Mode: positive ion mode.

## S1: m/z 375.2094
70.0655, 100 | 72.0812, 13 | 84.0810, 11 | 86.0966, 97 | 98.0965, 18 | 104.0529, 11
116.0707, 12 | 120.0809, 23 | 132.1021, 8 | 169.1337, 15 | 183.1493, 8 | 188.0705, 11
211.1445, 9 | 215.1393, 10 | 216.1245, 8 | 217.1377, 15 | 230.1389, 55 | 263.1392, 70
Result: Fragments with one fitting formula: 116.0707 C5H10NO2+, 98.0965 C6H12N+, 86.0966 C5H12N+, 84.0810 C5H10N+, 72.0812 C4H10N+, 70.0655 C4H8N+. No formula scored well. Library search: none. Elutes at 2.5 min.

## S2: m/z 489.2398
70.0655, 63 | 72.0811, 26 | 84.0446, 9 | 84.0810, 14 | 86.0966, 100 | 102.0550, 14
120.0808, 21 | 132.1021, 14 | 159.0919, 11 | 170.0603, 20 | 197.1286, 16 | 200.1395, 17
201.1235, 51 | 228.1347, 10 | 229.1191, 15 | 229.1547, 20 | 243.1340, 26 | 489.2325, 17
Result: Fragments with one fitting formula: 159.0919 C10H11N2+, 102.0550 C4H8NO2+, 86.0966 C5H12N+, 84.0810 C5H10N+, 84.0446 C4H6NO+, 72.0811 C4H10N+, 70.0655 C4H8N+. No formula scored well. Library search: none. Elutes at 2.5 min.

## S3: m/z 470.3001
70.0655, 100 C4H8N+ | 72.0811, 20 C4H10N+ | 84.0445, 24 C4H6NO+ | 86.0966, 50 C5H12N+ | 98.0601, 22 C5H8NO+ | 101.0711, 39 C4H9N2O+
115.0868, 13 C5H11N2O+ | 120.0809, 15 | 157.1086, 27 C6H13N4O+ | 183.1130, 23 C9H15N2O2+ | 183.1492, 12 C10H19N2O+ | 197.1286, 18 C10H17N2O2+
229.1549, 75 C11H21N2O3+ | 242.1501, 18 C11H20N3O3+ | 243.1337, 21 C11H19N2O4+ | 255.1013, 22 C16H15O3+ | 297.1118, 17 | 339.1677, 12 C15H23N4O5+
Result: Likely formula C22H39N5O6 ([M+H]+, ion C22H40N5O6+). (p = 0.83). Elutes at 2.5 min.

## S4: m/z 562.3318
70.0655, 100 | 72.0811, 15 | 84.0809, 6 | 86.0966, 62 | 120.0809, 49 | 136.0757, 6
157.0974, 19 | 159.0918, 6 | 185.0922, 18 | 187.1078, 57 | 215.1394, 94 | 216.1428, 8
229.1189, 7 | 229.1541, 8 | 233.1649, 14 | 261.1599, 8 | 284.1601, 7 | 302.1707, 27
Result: Fragments with one fitting formula: 159.0918 C10H11N2+, 86.0966 C5H12N+, 84.0809 C5H10N+, 72.0811 C4H10N+, 70.0655 C4H8N+. No formula scored well. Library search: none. Elutes at 2.5 min.

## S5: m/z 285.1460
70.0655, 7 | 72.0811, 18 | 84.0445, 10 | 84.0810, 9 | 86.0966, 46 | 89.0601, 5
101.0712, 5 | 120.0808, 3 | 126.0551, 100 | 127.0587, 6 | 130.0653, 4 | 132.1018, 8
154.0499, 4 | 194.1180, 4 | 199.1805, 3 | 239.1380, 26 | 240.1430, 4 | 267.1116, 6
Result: Fragments with one fitting formula: 86.0966 C5H12N+, 84.0810 C5H10N+, 84.0445 C4H6NO+, 72.0811 C4H10N+, 70.0655 C4H8N+. Formula candidates: C13H21N2O5+ 0.45. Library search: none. Elutes at 2.5 min.

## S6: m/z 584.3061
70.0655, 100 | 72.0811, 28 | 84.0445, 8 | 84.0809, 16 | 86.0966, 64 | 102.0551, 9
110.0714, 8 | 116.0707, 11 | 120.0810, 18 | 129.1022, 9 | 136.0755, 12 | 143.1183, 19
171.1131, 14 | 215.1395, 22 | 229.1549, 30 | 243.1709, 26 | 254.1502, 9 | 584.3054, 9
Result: Fragments with one fitting formula: 116.0707 C5H10NO2+, 102.0551 C4H8NO2+, 86.0966 C5H12N+, 84.0809 C5H10N+, 84.0445 C4H6NO+, 72.0811 C4H10N+, 70.0655 C4H8N+. No formula scored well. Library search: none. Elutes at 2.6 min.

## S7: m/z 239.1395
73.0286, 2 | 84.0810, 8 C5H10N+ | 89.0599, 15 | 105.0335, 2 | 130.0864, 5 C6H12NO2+ | 133.0858, 6
134.0965, 100 C9H12N+ | 135.0998, 11 | 163.0753, 3 | 195.1228, 3 | 197.1287, 29 C10H17N2O2+ (loss of C2H2O) | 198.1314, 3
221.1545, 2 | 239.1409, 12 precursor
Result: Ion formula probably C12H19N2O3+. Likely class: Carboxylic acids and derivatives. (p = 0.72). Elutes at 2.6 min.
Chance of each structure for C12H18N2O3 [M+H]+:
  CC(=O)NC(CCCCn1cccc1)C(=O)O (in silico) 17%
  not listed 83%

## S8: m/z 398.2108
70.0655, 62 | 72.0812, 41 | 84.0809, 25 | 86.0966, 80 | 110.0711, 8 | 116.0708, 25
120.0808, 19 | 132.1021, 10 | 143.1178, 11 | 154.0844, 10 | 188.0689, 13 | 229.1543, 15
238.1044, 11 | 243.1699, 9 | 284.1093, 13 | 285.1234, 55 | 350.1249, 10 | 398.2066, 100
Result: Fragments with one fitting formula: 116.0708 C5H10NO2+, 110.0711 C5H8N3+, 86.0966 C5H12N+, 84.0809 C5H10N+, 72.0812 C4H10N+, 70.0655 C4H8N+. No formula scored well. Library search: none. Elutes at 2.6 min.

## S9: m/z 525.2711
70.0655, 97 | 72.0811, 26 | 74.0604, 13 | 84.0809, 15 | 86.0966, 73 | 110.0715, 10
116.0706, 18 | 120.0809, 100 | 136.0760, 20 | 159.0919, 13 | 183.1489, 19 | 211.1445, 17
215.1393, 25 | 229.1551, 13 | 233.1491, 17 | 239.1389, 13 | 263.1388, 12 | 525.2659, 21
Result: Fragments with one fitting formula: 159.0919 C10H11N2+, 116.0706 C5H10NO2+, 86.0966 C5H12N+, 84.0809 C5H10N+, 74.0604 C3H8NO+, 72.0811 C4H10N+, 70.0655 C4H8N+. No formula scored well. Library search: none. Elutes at 2.6 min.

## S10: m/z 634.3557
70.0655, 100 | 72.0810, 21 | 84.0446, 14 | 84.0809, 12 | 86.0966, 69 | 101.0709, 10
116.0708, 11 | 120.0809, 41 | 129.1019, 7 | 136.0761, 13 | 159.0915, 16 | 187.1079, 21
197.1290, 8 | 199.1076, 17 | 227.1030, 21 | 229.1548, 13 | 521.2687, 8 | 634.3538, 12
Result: Fragments with one fitting formula: 159.0915 C10H11N2+, 116.0708 C5H10NO2+, 101.0709 C4H9N2O+, 86.0966 C5H12N+, 84.0809 C5H10N+, 84.0446 C4H6NO+, 72.0810 C4H10N+, 70.0655 C4H8N+. No formula scored well. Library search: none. Elutes at 2.6 min.

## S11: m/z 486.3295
70.0655, 35 C4H8N+ | 72.0811, 12 C4H10N+ | 84.0810, 9 C5H10N+ | 86.0966, 100 C5H12N+ | 110.0714, 6 C5H8N3+ | 116.0707, 6 C5H10NO2+
120.0809, 10 | 132.1020, 5 C6H14NO2+ | 141.1022, 5 C7H13N2O+ | 143.1181, 10 C7H15N2O+ | 169.0974, 9 C8H13N2O2+ | 171.1131, 9 C8H15N2O2+
199.1809, 11 C11H23N2O+ | 203.1389, 6 C9H19N2O3+ | 229.1546, 6 C11H21N2O3+ | 242.1497, 8 C11H20N3O3+ | 243.1333, 5 C11H19N2O4+ | 284.1968, 9 C14H26N3O3+
Result: Likely formula C23H43N5O6 ([M+H]+, ion C23H44N5O6+). (p = 0.87). Elutes at 2.7 min.

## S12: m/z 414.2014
70.0655, 27 C4H8N+ | 72.0811, 20 C4H10N+ | 84.0809, 9 C5H10N+ | 86.0966, 100 C5H12N+ | 116.0708, 10 C5H10NO2+ | 120.0809, 33
132.1021, 6 C6H14NO2+ | 143.1179, 7 C7H15N2O+ | 166.0868, 7 C9H12NO2+ | 171.1133, 8 C8H15N2O2+ | 176.1070, 18 C11H14NO+ | 185.1286, 5 C9H17N2O2+
199.1807, 12 | 221.1287, 16 C12H17N2O2+ | 227.1765, 6 C12H23N2O2+ | 249.1235, 8 C13H17N2O3+ | 267.1339, 6 C13H19N2O4+ | 284.1956, 6
Result: Tentatively Phe-Thr-Phe, CC(O)C(NC(=O)C(N)Cc1ccccc1)C(=O)NC(Cc1ccccc1)C(=O)O or a related isomer (C22H27N3O5, [M+H]+). (p = 0.52). Elutes at 2.7 min.
Chance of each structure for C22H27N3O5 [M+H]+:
  Phe-Thr-Phe, CC(O)C(NC(=O)C(N)Cc1ccccc1)C(=O)NC(Cc1ccccc1)C(=O)O 11%
  Thr-Phe-Phe, CC(O)C(N)C(=O)NC(Cc1ccccc1)C(=O)NC(Cc1ccccc1)C(=O)O 3%
  not listed 86%

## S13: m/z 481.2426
70.0655, 40 C4H8N+ | 72.0811, 34 C4H10N+ | 84.0810, 12 C5H10N+ | 86.0966, 100 C5H12N+ | 87.0998, 9 | 110.0716, 11 C5H8N3+
120.0809, 29 | 137.0601, 9 C8H9O2+ | 159.0920, 24 C10H11N2+ | 185.1651, 15 C10H21N2O+ | 187.0872, 12 C11H11N2O+ | 187.1441, 15 C9H19N2O2+
200.1427, 9 C14H18N+ | 211.1054, 11 | 255.1526, 14 | 272.1759, 37 C16H22N3O+ | 324.1897, 16 | 368.2161, 22
Result: Tentatively CCC(C)C(NC(=O)C(N)Cc1c[nH]c2ccccc12)C(=O)NC(Cc1ccc(O)cc1)C(=O)O or a related isomer (C26H32N4O5, [M+H]+). (p = 0.52). Elutes at 2.7 min.
Chance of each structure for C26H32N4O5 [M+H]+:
  CCC(C)C(NC(=O)C(N)Cc1c[nH]c2ccccc12)C(=O)NC(Cc1ccc(O)cc1)C(=O)O 9%
  CC(C)CC(N)C(=O)NC(Cc1c[nH]c2ccccc12)C(=O)NC(Cc1ccc(O)cc1)C(=O)O 4%
  not listed 87%

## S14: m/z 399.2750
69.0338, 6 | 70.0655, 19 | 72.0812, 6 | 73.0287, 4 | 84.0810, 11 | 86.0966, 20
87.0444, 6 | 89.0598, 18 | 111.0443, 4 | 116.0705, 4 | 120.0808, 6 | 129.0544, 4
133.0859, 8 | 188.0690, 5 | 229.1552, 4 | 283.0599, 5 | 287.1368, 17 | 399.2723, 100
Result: Fragments with one fitting formula: 116.0705 C5H10NO2+, 89.0598 C4H9O2+, 87.0444 C4H7O2+, 86.0966 C5H12N+, 84.0810 C5H10N+, 73.0287 C3H5O2+, 72.0812 C4H10N+, 70.0655 C4H8N+. No formula scored well. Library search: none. Elutes at 2.7 min.

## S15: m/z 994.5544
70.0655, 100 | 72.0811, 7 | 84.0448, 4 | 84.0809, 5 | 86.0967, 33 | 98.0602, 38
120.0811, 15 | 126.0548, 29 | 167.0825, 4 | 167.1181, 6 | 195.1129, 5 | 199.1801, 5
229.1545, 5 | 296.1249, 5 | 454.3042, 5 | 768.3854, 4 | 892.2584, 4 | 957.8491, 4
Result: Fragments with one fitting formula: 86.0967 C5H12N+, 72.0811 C4H10N+, 70.0655 C4H8N+. No formula scored well. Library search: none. Elutes at 2.7 min.

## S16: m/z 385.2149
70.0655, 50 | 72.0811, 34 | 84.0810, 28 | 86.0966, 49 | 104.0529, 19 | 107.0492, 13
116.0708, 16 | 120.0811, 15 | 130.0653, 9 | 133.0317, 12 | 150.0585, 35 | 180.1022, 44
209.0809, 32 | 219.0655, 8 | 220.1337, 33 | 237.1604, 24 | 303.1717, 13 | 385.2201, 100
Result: Fragments with one fitting formula: 130.0653 C9H8N+, 116.0708 C5H10NO2+, 86.0966 C5H12N+, 84.0810 C5H10N+, 72.0811 C4H10N+, 70.0655 C4H8N+. Formula candidates: C19H33N2O4S+ 0.23. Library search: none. Elutes at 2.8 min.

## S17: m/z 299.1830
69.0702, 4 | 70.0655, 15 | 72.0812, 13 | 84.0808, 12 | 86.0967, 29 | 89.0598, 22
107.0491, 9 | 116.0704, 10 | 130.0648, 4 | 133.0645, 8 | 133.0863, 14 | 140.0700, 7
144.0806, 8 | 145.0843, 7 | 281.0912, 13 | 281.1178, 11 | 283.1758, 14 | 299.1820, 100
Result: Fragments with one fitting formula: 144.0806 C10H10N+, 130.0648 C9H8N+, 89.0598 C4H9O2+, 86.0967 C5H12N+, 84.0808 C5H10N+, 72.0812 C4H10N+, 70.0655 C4H8N+, 69.0702 C5H9+. No formula scored well. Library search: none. Elutes at 2.8 min.

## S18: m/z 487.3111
70.0655, 32 C4H8N+ | 72.0811, 10 C4H10N+ | 84.0810, 8 C5H10N+ | 86.0966, 100 C5H12N+ | 116.0708, 11 C5H10NO2+ | 118.0686, 26
132.1020, 8 C6H14NO2+ | 159.0919, 6 C10H11N2+ | 197.1284, 8 C10H17N2O2+ | 199.1806, 10 C11H23N2O+ | 215.1394, 10 C10H19N2O3+ | 229.1548, 13 C11H21N2O3+
231.1525, 22 | 242.1501, 8 C11H20N3O3+ | 243.1340, 18 C11H19N2O4+ | 245.1864, 8 C12H25N2O3+ | 259.1475, 17 C20H19+ | 372.2323, 8
Result: Likely formula C23H42N4O7 ([M+H]+, ion C23H43N4O7+). (p = 0.90). Elutes at 2.8 min.

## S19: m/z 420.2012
57.0704, 5 C4H9+ | 70.0655, 100 C4H8N+ | 71.0859, 14 C5H11+ | 72.0812, 37 C4H10N+ | 74.0604, 5 C3H8NO+ | 84.0810, 34 C5H10N+
86.0966, 76 C5H12N+ | 110.0714, 14 | 116.0709, 17 C5H10NO2+ | 120.0809, 30 | 129.1027, 4 | 130.0654, 5 C9H8N+
130.0866, 5 C6H12NO2+ | 140.0684, 10 | 159.0923, 5 | 180.1020, 18 C10H14NO2+ | 185.1651, 5 | 290.2107, 10 C18H28NO2+
Result: Ion formula probably C22H30NO7+. The call may need more than this one scan. (p = 0.67). Elutes at 2.8 min.
Chance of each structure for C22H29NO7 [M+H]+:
  O=C(O)C1OC(Oc2ccc3c(c2)C24CCCCC2C(C3)NCC4)C(O)C(O)C1O 32%
  O=C(O)C1OC(Oc2ccc3c(c2)C24CCNC(CC2)CC4CC3)C(O)C(O)C1O 4%
  not listed 64%

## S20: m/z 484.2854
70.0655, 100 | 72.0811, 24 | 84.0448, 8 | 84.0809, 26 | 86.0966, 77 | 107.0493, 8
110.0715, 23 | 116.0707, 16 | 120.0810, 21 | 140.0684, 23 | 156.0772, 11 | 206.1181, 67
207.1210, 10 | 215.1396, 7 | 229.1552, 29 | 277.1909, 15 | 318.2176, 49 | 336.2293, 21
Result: Fragments with one fitting formula: 116.0707 C5H10NO2+, 86.0966 C5H12N+, 84.0809 C5H10N+, 84.0448 C4H6NO+, 72.0811 C4H10N+, 70.0655 C4H8N+. No formula scored well. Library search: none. Elutes at 2.8 min.

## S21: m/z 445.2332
70.0655, 31 C4H8N+ | 72.0811, 75 C4H10N+ | 84.0810, 14 C5H10N+ | 86.0966, 100 C5H12N+ | 89.0598, 18 | 120.0807, 11
133.0859, 7 | 137.0598, 46 C8H9O2+ | 173.1288, 34 C8H17N2O2+ | 179.0705, 16 C10H11O3+ | 201.1234, 24 C9H17N2O3+ | 226.1230, 55 C15H16NO+
245.1862, 19 C12H25N2O3+ | 250.1439, 96 C14H20NO3+ | 251.1476, 17 | 267.1703, 67 C14H23N2O3+ | 268.1740, 9 | 445.2333, 24 precursor
Result: [M+H]+ of C24H32N2O6; best candidate, uncertain: JBIR-94, COc1cc(CCC(=O)NCCCCNC(=O)CCc2ccc(O)c(OC)c2)ccc1O. (p = 0.60). Elutes at 2.9 min.
Chance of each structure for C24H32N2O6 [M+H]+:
  JBIR-94, COc1cc(CCC(=O)NCCCCNC(=O)CCc2ccc(O)c(OC)c2)ccc1O 60%
  COc1ccc(CCC(=O)NCCCCNC(=O)CCc2ccc(OC)c(O)c2)cc1O (in silico) 3%
  not listed 37%

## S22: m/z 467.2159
70.0655, 42 C4H8N+ | 72.0810, 7 C4H10N+ | 84.0810, 8 C5H10N+ | 86.0967, 26 C5H12N+ | 89.0600, 4 | 110.0714, 65
116.0705, 5 C5H10NO2+ | 120.0809, 16 | 130.0652, 8 C9H8N+ | 132.0808, 4 C9H10N+ | 136.0759, 7 C8H10NO+ | 143.0451, 5 C5H7N2O3+
156.0770, 100 | 159.0918, 5 C10H11N2+ | 187.0869, 5 C11H11N2O+ | 229.1544, 9 C11H21N2O3+ | 274.1181, 7 | 467.2164, 58 precursor
Result: Ion formula C24H32N2NaO6+; adduct and structure open. Likely class: Phenols. This ion alone may not settle the call. (p = 0.96). Elutes at 2.9 min.

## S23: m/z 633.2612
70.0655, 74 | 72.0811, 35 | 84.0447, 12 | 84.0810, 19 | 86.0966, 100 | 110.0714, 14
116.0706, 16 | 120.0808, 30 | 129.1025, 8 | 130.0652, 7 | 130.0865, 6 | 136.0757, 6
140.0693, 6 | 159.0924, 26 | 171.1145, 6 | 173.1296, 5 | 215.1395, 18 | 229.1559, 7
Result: Fragments with one fitting formula: 130.0652 C9H8N+, 116.0706 C5H10NO2+, 86.0966 C5H12N+, 84.0810 C5H10N+, 84.0447 C4H6NO+, 72.0811 C4H10N+, 70.0655 C4H8N+. No formula scored well. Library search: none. Elutes at 2.9 min.

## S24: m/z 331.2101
67.0547, 3 | 69.0702, 3 | 70.0656, 7 C4H8N+ | 72.0811, 5 C4H10N+ | 81.0701, 5 C6H9+ | 84.0811, 7 C5H10N+
86.0966, 15 C5H12N+ | 95.0857, 4 C7H11+ | 105.0334, 8 C7H5O+ | 120.0809, 4 | 121.1015, 4 C9H13+ | 132.1020, 4
149.0600, 100 C9H9O2+ | 202.0867, 5 | 277.2169, 4 | 296.2585, 6 | 314.2688, 6 | 331.2092, 67 precursor
Result: Ion formula probably C13H27N6O4+. The call may need more than this one scan. (p = 0.65). Elutes at 2.9 min.

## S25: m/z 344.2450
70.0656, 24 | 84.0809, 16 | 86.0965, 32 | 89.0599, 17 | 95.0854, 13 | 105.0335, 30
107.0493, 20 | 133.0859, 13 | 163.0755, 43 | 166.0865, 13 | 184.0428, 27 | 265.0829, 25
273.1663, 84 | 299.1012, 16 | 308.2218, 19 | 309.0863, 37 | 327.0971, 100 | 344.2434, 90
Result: Ion formula probably C18H34NO5+. This scan alone may not settle the call. Elutes at 3.0 min.

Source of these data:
Organism: Mus musculus
Mass spectrometer: QExactive
Sample metadata: time: 2 weeks; strain: DBA/2J; material: feces
Study: Mouse Paroxetine administration
Accession: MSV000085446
